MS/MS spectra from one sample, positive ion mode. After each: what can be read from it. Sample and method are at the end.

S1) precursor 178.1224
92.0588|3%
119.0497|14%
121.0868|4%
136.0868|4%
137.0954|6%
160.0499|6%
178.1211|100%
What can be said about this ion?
Precursor loses C3H9N to 119.0497. By mass alone: 136.0868 C7H10N3+, 121.0868 C5H13O3+. RT 770 s.

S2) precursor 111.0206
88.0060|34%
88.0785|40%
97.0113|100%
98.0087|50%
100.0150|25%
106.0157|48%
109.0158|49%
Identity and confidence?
Tentative composition C2H8O3P+. This scan alone may not settle the call. RT 769 s.

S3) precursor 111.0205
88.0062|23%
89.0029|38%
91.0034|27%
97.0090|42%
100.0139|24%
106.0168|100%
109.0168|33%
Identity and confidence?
Tentative composition C2H8O3P+. This scan alone may not settle the call. RT 773 s.

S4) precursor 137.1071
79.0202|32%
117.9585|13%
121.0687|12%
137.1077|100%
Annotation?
Tentative composition C8H13N2+. RT 761 s.

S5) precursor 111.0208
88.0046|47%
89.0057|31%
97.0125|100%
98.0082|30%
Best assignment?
Ion formula C2H8O3P+; adduct and structure open. This scan alone may not settle the call. RT 781 s.

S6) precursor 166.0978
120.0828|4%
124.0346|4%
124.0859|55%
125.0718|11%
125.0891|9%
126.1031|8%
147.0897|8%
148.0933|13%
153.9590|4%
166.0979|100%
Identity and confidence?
Tentative composition C8H12N3O+. This scan alone may not settle the call. RT 781 s.

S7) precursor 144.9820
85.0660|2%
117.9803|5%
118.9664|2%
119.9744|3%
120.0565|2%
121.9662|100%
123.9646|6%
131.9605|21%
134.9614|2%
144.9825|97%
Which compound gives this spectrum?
Likely inorganic or metal-containing ion. RT 789 s.

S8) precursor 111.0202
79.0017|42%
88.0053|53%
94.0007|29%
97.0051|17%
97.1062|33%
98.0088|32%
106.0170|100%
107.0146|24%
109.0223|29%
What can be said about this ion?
Tentative composition C2H8O3P+. This scan alone may not settle the call. RT 765 s.

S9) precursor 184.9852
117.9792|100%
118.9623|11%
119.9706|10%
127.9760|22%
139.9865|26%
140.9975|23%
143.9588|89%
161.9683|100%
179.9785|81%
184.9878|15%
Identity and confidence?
Likely inorganic or metal-containing ion. RT 767 s.

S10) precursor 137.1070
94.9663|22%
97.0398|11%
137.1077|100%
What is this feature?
Tentative composition C8H13N2+. This scan alone may not settle the call. RT 793 s.

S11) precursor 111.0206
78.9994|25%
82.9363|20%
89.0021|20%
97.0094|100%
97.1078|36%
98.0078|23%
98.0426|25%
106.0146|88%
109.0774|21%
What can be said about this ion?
Tentative composition C2H8O3P+. This scan alone may not settle the call. RT 791 s.

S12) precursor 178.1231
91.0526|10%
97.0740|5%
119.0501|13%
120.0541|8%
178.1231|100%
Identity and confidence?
Tentative composition C11H16NO+. RT 769 s.

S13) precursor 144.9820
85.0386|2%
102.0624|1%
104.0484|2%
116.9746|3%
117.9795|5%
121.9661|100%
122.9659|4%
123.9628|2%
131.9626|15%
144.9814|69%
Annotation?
Likely inorganic or metal-containing ion. RT 788 s.

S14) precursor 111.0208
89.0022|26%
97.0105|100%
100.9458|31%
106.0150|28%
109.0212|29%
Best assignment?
Ion formula C2H8O3P+; adduct and structure open. This scan alone may not settle the call. RT 784 s.

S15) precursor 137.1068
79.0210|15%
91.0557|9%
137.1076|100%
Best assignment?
Tentative composition C8H13N2+. This scan alone may not settle the call. RT 776 s.

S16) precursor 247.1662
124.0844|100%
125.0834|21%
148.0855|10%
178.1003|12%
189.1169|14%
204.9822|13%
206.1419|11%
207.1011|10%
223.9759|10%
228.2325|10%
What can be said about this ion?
Tentative composition C12H19N6+. This scan alone may not settle the call. Some main peaks are unassigned, so the spectrum may be mixed. RT 780 s.

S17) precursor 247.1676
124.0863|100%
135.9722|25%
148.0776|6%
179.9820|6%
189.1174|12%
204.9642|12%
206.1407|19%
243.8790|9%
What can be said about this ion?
Tentative composition C12H19N6+. This scan alone may not settle the call. RT 785 s.
Peaks: 206.1407: C10H16N5+ loss of C2H3N; 124.0863: C6H10N3+

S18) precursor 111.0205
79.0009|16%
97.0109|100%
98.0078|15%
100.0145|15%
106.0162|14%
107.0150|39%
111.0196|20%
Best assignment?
Ion formula C2H8O3P+; adduct and structure open. This scan alone may not settle the call. RT 783 s.

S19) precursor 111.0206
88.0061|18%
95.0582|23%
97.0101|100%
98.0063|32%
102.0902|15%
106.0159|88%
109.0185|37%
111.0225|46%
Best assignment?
Tentative composition C2H8O3P+. This scan alone may not settle the call. RT 768 s.

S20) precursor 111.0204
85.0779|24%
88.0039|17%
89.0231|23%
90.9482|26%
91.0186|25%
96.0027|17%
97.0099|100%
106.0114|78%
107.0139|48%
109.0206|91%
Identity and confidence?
Ion formula C2H8O3P+; adduct and structure open. This scan alone may not settle the call. RT 779 s.

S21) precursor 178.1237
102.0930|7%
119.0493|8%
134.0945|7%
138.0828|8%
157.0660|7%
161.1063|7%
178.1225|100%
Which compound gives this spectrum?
Tentative composition C11H16NO+. This scan alone may not settle the call. RT 768 s.

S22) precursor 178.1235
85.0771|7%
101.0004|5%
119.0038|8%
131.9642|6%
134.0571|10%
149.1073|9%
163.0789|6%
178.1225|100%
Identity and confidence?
Tentative composition C11H16NO+. This scan alone may not settle the call. RT 766 s.

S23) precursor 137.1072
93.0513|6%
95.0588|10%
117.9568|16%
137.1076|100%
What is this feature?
Likely formula C8H12N2 ([M+H]+, ion C8H13N2+). RT 773 s.

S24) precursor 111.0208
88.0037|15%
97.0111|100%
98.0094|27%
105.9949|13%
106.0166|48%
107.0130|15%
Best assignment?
Ion formula C2H8O3P+; adduct and structure open. This scan alone may not settle the call. RT 778 s.

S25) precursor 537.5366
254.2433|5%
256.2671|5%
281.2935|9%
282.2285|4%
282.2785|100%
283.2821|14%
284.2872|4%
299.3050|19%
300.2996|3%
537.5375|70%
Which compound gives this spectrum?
Tentatively N-[2-(hexadecanoylamino)ethyl]hexadecanamide, CCCCCCCCCCCCCCCC(=O)NCCNC(=O)CCCCCCCCCCCCCCC or a related isomer (C34H68N2O2, [M+H]+). Class: Fatty Acyls. RT 777 s.
Candidates for C34H68N2O2 [M+H]+, with the chance of each: N-[2-(hexadecanoylamino)ethyl]hexadecanamide, CCCCCCCCCCCCCCCC(=O)NCCNC(=O)CCCCCCCCCCCCCCC 69%; other 31%
Peaks: 537.5375: precursor; 299.3050: C18H39N2O+; 282.2785: C18H36NO+

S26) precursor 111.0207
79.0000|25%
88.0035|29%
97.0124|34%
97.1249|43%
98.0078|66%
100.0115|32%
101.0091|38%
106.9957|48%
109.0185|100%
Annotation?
Tentative composition C2H8O3P+. This scan alone may not settle the call. RT 771 s.

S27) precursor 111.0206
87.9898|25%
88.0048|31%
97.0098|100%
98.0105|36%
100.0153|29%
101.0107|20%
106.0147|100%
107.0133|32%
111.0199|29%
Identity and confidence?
Ion formula C2H8O3P+; adduct and structure open. This scan alone may not settle the call. RT 788 s.

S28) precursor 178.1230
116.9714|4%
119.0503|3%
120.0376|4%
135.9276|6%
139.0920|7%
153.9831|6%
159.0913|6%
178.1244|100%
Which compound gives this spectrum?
Tentative composition C11H16NO+. This scan alone may not settle the call. RT 771 s.

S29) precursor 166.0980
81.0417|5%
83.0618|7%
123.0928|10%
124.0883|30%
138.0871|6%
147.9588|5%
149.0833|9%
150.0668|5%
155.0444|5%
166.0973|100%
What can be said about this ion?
Ion formula C8H12N3O+; adduct and structure open. This scan alone may not settle the call. RT 779 s.

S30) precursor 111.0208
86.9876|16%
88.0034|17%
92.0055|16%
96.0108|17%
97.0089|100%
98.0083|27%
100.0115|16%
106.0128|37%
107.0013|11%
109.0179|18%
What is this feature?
Tentative composition C2H8O3P+. This scan alone may not settle the call. Some main peaks are unassigned, so the spectrum may be mixed. RT 772 s.

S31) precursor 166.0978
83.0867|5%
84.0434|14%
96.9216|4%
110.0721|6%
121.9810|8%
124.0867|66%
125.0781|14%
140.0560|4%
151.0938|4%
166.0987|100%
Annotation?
Likely formula C8H11N3O ([M+H]+, ion C8H12N3O+). This scan alone may not settle the call. RT 779 s.
Candidates for C8H11N3O [M+H]+, with the chance of each: N-(4,6-dimethylpyrimidin-2-yl)acetamide, CC(=O)Nc1nc(C)cc(C)n1 28%; N-(2,4-diaminophenyl)acetamide, CC(=O)Nc1ccc(N)cc1N 4%; other 68%
Peaks: 166.0987: precursor; 124.0867: C6H10N3+ loss of C2H2O; 110.0721: C5H8N3+ loss of C3H4O

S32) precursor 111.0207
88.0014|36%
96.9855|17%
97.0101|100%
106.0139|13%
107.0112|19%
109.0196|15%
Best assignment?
Tentative composition C2H8O3P+. This scan alone may not settle the call. RT 785 s.

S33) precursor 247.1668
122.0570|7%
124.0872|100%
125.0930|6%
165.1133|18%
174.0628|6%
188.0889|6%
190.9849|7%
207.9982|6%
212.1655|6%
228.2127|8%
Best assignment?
Tentative composition C12H19N6+. This scan alone may not settle the call. RT 782 s.
Peaks: 165.1133: C8H13N4+ loss of C4H6N2; 124.0872: C6H10N3+

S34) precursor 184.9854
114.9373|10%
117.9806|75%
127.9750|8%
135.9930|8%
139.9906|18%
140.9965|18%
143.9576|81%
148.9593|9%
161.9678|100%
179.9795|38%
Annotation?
Likely inorganic or metal-containing ion. RT 767 s.

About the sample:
Species: Mus musculus
Acquired on: maXis
Health: autism spectrum disorder model
Title: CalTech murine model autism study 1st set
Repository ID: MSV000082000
